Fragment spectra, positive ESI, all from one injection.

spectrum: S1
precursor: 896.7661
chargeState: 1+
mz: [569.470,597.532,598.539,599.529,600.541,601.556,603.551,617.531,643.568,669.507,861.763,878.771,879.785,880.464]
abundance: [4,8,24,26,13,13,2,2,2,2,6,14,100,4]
Best ion formula, uncertain: C57H102NO6+. Some main peaks are unassigned, so the spectrum may be mixed. RT 68.0 min.

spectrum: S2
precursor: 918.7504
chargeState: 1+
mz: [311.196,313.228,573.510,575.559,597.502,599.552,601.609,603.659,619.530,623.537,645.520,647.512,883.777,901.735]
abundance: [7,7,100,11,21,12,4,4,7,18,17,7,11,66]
Best ion formula, uncertain: C59H100NO6+. RT 68.4 min.
Peaks:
- 623.537 C42H71O3+
- 619.530 C39H71O5+
- 599.552 C44H71+
- 597.502 C43H65O+
- 573.510 C34H69O6+

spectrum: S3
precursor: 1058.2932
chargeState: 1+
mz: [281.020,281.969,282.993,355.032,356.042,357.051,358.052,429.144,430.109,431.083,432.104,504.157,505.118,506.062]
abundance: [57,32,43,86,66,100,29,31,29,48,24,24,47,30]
Reads as siloxane background ion. A better scan would help confirm this. Estimated probability 0.93. RT 67.8 min.

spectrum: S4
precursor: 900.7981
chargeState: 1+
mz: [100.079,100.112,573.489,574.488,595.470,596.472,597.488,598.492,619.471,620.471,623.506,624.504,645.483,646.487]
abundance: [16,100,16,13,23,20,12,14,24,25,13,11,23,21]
Best ion formula, uncertain: C57H106NO6+. RT 68.4 min.

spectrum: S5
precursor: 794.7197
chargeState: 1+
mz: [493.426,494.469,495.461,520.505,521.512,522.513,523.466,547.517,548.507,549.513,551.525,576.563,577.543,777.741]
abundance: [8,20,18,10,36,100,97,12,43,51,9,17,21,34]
Best ion formula, uncertain: C49H96NO6+. RT 68.0 min.

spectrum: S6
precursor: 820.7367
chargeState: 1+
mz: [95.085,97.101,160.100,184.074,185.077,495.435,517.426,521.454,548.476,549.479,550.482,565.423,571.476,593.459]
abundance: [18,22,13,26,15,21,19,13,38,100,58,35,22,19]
Composition C51H98NO6+; not identified further. RT 68.1 min.

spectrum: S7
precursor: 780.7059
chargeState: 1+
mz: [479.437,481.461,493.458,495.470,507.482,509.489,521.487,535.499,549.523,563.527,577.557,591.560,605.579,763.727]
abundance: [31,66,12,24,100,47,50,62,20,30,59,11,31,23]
Best ion formula, uncertain: C48H94NO6+. RT 68.7 min.

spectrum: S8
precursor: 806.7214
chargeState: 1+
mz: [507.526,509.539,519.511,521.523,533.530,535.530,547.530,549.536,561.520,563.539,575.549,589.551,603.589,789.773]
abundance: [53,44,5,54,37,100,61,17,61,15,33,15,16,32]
Best ion formula, uncertain: C50H96NO6+. RT 68.7 min.

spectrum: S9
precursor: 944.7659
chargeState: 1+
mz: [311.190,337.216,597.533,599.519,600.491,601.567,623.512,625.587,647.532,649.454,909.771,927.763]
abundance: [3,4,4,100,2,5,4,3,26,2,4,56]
Composition C61H102NO6+; not identified further. A better scan would help confirm this. Estimated probability 0.98. RT 68.2 min.
Peaks:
- 927.763 C61H101NO5+•
- 599.519 C43H67O+

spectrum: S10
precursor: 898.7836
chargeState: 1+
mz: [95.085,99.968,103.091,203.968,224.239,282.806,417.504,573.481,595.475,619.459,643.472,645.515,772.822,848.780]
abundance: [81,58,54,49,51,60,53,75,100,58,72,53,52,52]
Best ion formula, uncertain: C57H104NO6+. RT 68.6 min.

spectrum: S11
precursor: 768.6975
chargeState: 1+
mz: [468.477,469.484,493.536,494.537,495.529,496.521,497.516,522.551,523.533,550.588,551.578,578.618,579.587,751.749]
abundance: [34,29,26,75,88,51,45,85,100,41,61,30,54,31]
Best ion formula, uncertain: C47H92NO6+. The selected precursor is its M+2 isotope peak. RT 68.0 min.

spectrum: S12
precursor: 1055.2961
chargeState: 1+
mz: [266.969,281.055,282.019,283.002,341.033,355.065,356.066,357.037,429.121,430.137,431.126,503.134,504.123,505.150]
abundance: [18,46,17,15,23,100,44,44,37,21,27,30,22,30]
Reads as siloxane background ion. A better scan would help confirm this. Estimated probability 0.93. RT 67.7 min.

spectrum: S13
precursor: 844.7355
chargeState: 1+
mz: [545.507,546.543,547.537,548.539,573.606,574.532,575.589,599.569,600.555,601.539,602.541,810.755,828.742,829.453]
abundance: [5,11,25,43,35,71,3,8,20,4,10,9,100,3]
Best ion formula, uncertain: C53H98NO6+. RT 68.5 min.

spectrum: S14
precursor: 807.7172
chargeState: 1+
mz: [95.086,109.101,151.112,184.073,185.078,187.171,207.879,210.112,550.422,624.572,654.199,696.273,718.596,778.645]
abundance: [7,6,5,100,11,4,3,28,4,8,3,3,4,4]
By mass alone: 109.101 C8H13+, 95.086 C7H11+. Formula: undetermined. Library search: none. RT 68.1 min.

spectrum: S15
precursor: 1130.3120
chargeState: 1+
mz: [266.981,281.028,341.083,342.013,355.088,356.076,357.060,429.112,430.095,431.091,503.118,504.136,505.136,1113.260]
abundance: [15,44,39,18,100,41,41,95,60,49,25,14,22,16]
Reads as siloxane background ion. A better scan would help confirm this. Estimated probability 0.93. RT 68.4 min.

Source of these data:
Species: Mus musculus
Mass spectrometer: LTQ Orbitrap Velos Pro
Study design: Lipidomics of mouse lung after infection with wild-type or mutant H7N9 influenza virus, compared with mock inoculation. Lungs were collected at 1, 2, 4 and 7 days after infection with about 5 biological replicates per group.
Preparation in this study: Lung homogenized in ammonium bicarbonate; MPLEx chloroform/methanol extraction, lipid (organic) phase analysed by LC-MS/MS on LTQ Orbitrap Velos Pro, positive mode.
Sample metadata: material: lung; time: 2 days; method: lipidomics LC-MS/MS positive mode, LTQ Orbitrap Velos Pro
Data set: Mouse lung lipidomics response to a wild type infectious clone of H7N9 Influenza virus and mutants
Tags: omics, lipidomics, H7N9
Repository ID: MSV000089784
